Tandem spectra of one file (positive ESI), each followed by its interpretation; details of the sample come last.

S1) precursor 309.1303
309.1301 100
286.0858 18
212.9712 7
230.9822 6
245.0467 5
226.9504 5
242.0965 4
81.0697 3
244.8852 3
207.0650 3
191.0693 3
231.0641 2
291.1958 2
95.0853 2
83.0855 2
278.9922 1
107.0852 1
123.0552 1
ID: The ion is C14H22NaO6+. A better scan would help confirm this. Observed at 119 s.

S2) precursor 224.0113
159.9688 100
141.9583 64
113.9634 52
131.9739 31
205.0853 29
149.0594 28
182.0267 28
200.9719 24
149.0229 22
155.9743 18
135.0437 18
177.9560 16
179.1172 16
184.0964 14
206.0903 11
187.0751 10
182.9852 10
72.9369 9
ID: Likely iron adduct ion: FeC7H10N3O2+. Observed at 121 s.

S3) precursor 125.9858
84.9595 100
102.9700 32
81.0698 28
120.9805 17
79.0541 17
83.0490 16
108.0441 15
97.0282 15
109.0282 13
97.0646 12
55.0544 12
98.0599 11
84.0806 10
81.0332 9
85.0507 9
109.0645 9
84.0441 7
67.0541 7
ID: Likely calcium adduct ion: CaC3H4NO2+. Observed at 120 s.

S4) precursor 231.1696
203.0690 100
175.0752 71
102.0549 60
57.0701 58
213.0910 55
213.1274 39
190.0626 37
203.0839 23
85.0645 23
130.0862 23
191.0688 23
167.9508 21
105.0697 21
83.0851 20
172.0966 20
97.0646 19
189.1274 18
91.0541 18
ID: Tentative composition C11H23N2O3+. A better scan would help confirm this. Observed at 121 s.

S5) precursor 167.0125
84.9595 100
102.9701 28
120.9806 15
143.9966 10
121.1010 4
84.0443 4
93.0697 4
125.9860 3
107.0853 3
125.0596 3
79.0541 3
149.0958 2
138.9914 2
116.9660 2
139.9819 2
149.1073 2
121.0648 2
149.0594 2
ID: Reads as inorganic or metal-containing ion. Observed at 112 s.

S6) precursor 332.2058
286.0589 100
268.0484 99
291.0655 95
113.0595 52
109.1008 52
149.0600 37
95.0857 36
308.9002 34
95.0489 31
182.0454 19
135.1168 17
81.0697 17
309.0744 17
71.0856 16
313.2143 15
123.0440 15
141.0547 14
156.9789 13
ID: C16H30NO6+; most likely C16H26O6 as [M+NH4]+. No structure assigned. A better scan would help confirm this. Observed at 111 s.
Annotated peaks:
  71.0856 C5H11+
  81.0697 C6H9+
  95.0489 C6H7O+
  95.0857 C7H11+
  109.1008 C8H13+
  113.0595 C6H9O2+
  123.0440 C7H7O2+
  135.1168 C10H15+
  141.0547 C7H9O3+
  149.0600 C9H9O2+
  182.0454 C8H8NO4+

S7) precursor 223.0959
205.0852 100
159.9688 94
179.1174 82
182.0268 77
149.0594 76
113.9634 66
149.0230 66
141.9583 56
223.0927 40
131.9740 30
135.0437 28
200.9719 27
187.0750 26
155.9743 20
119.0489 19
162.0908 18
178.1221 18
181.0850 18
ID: C12H15O4+; most likely C12H14O4 as [M+H]+. No structure assigned. Some main peaks are unassigned, so the spectrum may be mixed. Observed at 119 s.

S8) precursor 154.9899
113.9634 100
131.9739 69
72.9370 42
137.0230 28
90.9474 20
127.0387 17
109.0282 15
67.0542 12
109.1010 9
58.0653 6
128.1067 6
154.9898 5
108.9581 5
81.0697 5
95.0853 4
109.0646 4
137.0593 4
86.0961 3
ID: Likely iron adduct ion: FeC4H7N2O+. Observed at 121 s.

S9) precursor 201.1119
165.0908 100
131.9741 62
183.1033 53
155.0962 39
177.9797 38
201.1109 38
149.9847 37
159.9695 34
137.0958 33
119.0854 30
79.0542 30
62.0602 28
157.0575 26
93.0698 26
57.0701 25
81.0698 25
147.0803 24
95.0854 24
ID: Tentative composition C10H17O4+. Observed at 114 s.

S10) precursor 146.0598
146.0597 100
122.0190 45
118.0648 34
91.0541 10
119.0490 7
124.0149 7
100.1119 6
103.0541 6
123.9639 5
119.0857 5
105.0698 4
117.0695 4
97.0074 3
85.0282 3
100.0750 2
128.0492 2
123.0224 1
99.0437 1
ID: Tentative composition C9H8NO+. Observed at 120 s.

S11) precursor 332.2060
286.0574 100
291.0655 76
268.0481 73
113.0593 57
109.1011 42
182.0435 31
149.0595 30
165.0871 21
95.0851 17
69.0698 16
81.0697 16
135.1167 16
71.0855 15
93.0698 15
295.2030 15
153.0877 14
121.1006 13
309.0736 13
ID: Tentative composition C16H30NO6+. A better scan would help confirm this. Observed at 122 s.

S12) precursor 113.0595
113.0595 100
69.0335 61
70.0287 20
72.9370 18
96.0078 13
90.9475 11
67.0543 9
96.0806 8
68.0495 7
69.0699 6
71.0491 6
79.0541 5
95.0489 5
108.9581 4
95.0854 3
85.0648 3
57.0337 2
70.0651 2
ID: The ion is C6H9O2+. May be an in-source fragment. Observed at 113 s.

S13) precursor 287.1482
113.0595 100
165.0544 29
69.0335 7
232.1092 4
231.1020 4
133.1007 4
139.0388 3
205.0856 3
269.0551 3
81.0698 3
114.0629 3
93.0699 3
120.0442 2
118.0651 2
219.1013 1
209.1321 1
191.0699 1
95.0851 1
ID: Tentatively C=C(C)C(=O)OCCOCCOCCOC(=O)C(=C)C (C14H22O6, [M+H]+). Likely class: Carboxylic acids and derivatives. Observed at 116 s.
Structure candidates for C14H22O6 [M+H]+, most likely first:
  C=C(C)C(=O)OCCOCCOCCOC(=O)C(=C)C (0.68)
  not listed (0.32)
Annotated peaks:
  69.0335 C4H5O+
  113.0595 C6H9O2+

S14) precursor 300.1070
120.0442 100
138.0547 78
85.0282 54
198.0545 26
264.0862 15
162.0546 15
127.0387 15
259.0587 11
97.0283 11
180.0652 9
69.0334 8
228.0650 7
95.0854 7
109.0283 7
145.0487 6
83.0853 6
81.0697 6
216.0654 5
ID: [M+H]+ of C13H17NO7; a weak lead is O=C(O)c1ccccc1NC1OC(CO)C(O)C(O)C1O or something close to it. Observed at 123 s.
Structure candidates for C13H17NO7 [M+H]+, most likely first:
  O=C(O)c1ccccc1NC1OC(CO)C(O)C(O)C1O (0.35)
  anthraniloyl-O-glucose, Nc1ccccc1C(=O)OC1OC(CO)C(O)C(O)C1O (0.06)
  2-[(3,4,5,6-tetrahydroxy-2-oxohexyl)amino]benzoic acid, O=C(O)c1ccccc1NCC(=O)C(O)C(O)C(O)CO (0.04)
  not listed (0.55)
Annotated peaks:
  69.0334 C4H5O+
  81.0697 C6H9+
  83.0853 C6H11+
  85.0282 C4H5O2+
  95.0854 C7H11+
  97.0283 C5H5O2+
  109.0283 C6H5O2+
  120.0442 C7H6NO+
  127.0387 C6H7O3+
  138.0547 C7H8NO2+
  145.0487 C6H9O4+
  162.0546 C9H8NO2+
  180.0652 C9H10NO3+
  198.0545 C12H8NO2+
  216.0654 C12H10NO3+ (loss of CH8O4)
  228.0650 C13H10NO3+ (loss of H8O4)
  264.0862 C13H14NO5+ (loss of 2 H2O)

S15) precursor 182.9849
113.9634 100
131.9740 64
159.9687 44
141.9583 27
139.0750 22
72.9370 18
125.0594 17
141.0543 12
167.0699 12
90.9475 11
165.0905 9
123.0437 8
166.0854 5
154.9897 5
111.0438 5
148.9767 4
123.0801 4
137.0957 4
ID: Likely iron adduct ion: FeC5H7N2O2+. A better scan would help confirm this. Observed at 122 s.

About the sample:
Organism or sample type: Alternaria
MS platform: Q Exactive
Sample: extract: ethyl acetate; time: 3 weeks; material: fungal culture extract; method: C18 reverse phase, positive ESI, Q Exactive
Title: Chemical and Genetic Fungal Diversity
Accession: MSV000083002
